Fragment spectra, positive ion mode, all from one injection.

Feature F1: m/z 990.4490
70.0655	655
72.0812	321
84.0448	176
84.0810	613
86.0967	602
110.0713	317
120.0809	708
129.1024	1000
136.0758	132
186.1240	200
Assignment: By mass alone: 136.0758 C8H10NO+, 129.1024 C6H13N2O+, 120.0809 C8H10N+, 110.0713 C5H8N3+, 86.0967 C5H12N+, 84.0810 C5H10N+, 84.0448 C4H6NO+, 72.0812 C4H10N+, 70.0655 C4H8N+. Commonly read as 120.0809 (phenylalanine immonium), 110.0713 (histidine immonium), 86.0967 (leucine or isoleucine immonium), though other structures fit. Elutes at 3.5 min.

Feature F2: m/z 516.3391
70.0655	409 "C4H8N+"
72.0812	288 "C4H10N+"
84.0810	139 "C5H10N+"
86.0966	1000 "C5H12N+"
120.0810	224 "C8H10N+"
126.0222	743
129.1024	180 "C6H13N2O+"
143.1180	202 "C7H15N2O+"
215.1407	143
337.2528	145 "C22H31N3+•"
Assignment: Likely formula C24H45N5O7 ([M+H]+, ion C24H46N5O7+). Class: Carboxylic acids and derivatives. A better scan would help confirm this. Estimated probability 0.88. Elutes at 3.5 min.

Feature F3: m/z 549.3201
70.0655	219 "C4H8N+"
72.0812	120 "C4H10N+"
86.0966	291 "C5H12N+"
126.0221	1000 "C2H8NO3S+"
335.2375	215
353.2483	222
371.2591	94 "C24H35O3+"
460.2523	166 "C26H38NO4S+"
478.2630	354 "C26H40NO5S+"
496.2734	328 "C26H42NO6S+"
Assignment: Ion formula probably C26H49N2O8S+. This ion alone may not settle the call. Estimated probability 0.68. Elutes at 3.6 min.
